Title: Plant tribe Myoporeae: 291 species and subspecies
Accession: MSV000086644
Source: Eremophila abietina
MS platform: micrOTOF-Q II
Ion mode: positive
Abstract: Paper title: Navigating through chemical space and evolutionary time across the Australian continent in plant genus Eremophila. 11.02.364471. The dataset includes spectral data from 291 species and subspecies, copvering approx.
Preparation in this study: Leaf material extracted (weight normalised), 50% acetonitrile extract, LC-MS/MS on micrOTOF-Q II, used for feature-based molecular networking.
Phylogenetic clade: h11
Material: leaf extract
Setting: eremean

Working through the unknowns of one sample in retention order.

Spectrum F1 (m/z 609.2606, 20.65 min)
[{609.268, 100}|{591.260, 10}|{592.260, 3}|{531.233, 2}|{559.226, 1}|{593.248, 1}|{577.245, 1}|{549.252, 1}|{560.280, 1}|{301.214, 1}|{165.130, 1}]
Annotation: Tentative composition C32H42NaO10+. This scan alone may not settle the call. Estimated probability 0.73.
Fragment ions: m/z 609.268 C32H42NaO10+ (precursor); m/z 591.260 C32H40NaO9+ (loss of H2O); m/z 577.245 C31H38NaO9+ (loss of CH4O)

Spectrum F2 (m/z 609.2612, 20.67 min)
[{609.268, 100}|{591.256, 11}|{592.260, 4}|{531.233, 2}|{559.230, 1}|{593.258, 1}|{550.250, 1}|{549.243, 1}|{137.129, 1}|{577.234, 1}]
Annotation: Tentative composition C32H42NaO10+. This scan alone may not settle the call. Estimated probability 0.68.
Fragment ions: m/z 609.268 C32H42NaO10+ (precursor); m/z 591.256 C32H40NaO9+ (loss of H2O); m/z 577.234 C31H38NaO9+ (loss of CH4O); m/z 549.243 C30H38NaO8+ (loss of C2H4O2)

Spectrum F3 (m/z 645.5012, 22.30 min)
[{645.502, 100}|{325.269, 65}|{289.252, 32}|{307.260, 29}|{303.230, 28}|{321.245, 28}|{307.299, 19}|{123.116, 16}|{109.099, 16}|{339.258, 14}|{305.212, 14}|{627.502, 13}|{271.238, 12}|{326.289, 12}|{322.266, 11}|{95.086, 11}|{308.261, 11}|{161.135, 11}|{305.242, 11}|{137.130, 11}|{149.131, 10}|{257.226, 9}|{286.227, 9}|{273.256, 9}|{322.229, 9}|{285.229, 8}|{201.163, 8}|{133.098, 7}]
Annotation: Tentative composition C38H70NaO6+. Estimated probability 0.56.
Fragment ions: m/z 645.502 C38H70NaO6+ (precursor); m/z 627.502 C38H68NaO5+ (loss of H2O); m/z 325.269 C18H38NaO3+; m/z 321.245 C20H33O3+; m/z 305.242 C18H34NaO2+; m/z 95.086 C7H11+
Structure candidates for C38H70O6 [M+Na]+, most likely first: CCCCCCC(O)CC=CCCCCCCCC(=O)OCCOC(=O)CCCCCCCC=CCC(O)CCCCCC (0.39); something else (0.61)

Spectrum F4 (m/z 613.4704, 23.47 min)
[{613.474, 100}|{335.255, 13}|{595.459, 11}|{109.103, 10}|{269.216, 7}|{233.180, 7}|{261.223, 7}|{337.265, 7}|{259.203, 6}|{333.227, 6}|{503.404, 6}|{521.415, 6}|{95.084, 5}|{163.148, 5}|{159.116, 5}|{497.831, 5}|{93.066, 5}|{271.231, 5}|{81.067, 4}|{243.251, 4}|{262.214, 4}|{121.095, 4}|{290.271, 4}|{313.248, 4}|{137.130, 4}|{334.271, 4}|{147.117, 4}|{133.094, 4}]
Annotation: Tentative composition C35H65O8+. This scan alone may not settle the call. Estimated probability 0.71.
Fragment ions: m/z 613.474 C35H65O8+ (precursor); m/z 595.459 C35H63O7+ (loss of H2O); m/z 521.415 C32H57O5+ (loss of C3H8O3); m/z 503.404 C32H55O4+; m/z 335.255 C21H35O3+; m/z 333.227 C17H33O6+; m/z 261.223 C18H29O+; m/z 259.203 C18H27O+; m/z 163.148 C12H19+; m/z 159.116 C12H15+; m/z 147.117 C11H15+; m/z 109.103 C8H13+; m/z 95.084 C7H11+
Structure candidates for C35H64O8 [M+H]+, most likely first: Annomuricin B, CCCCCCCCCCCCC(O)C1CCC(C(O)CCCC(O)C(O)CCCCCC(O)CC2=CC(C)OC2=O)O1 (0.28); something else (0.72)

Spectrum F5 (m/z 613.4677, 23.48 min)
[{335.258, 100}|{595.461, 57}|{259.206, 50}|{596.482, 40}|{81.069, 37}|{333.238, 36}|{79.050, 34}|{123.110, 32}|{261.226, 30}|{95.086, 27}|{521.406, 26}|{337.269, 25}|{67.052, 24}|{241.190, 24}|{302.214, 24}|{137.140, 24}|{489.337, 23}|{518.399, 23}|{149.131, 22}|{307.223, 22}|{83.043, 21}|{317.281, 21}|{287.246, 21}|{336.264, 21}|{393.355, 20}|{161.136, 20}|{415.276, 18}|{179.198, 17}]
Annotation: Tentative composition C35H65O8+. This scan alone may not settle the call.

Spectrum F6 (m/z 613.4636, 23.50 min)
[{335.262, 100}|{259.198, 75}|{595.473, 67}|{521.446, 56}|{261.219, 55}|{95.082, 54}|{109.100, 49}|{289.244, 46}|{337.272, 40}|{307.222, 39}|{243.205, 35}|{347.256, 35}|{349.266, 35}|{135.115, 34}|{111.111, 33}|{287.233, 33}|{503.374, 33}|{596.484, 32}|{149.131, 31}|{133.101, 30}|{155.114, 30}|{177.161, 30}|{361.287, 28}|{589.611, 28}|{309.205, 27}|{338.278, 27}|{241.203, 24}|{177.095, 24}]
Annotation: Tentative composition C35H65O8+. This scan alone may not settle the call.

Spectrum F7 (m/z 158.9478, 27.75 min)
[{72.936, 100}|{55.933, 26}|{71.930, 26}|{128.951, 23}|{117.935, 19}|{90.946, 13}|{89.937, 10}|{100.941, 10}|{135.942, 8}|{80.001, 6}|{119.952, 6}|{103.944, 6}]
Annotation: Likely inorganic or metal-containing ion. Estimated probability 0.80.

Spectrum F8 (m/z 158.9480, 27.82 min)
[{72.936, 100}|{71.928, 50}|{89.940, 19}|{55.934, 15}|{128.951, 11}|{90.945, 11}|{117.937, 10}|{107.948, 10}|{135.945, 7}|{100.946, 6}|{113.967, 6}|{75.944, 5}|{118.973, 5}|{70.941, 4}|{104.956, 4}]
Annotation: Likely inorganic or metal-containing ion. Estimated probability 0.80.

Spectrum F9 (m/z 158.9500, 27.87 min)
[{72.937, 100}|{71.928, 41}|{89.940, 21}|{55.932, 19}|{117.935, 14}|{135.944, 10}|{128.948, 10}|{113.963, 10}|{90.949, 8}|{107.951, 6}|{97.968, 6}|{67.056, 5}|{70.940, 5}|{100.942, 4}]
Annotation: Likely inorganic or metal-containing ion. Estimated probability 0.80.

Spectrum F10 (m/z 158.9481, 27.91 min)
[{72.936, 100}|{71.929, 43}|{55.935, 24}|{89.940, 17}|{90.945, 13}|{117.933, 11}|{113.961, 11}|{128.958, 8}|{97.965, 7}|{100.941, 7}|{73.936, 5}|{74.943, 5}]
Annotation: Likely inorganic or metal-containing ion. Estimated probability 0.80.

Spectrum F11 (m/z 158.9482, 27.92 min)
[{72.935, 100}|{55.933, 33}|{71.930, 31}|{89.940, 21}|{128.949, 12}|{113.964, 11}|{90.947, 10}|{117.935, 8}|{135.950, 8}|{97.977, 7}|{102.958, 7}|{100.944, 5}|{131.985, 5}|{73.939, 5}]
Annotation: Likely inorganic or metal-containing ion. Estimated probability 0.80.

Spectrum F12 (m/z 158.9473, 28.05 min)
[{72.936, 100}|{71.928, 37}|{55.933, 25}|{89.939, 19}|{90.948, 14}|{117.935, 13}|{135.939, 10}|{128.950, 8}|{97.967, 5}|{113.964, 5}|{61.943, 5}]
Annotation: Likely inorganic or metal-containing ion. Estimated probability 0.80.
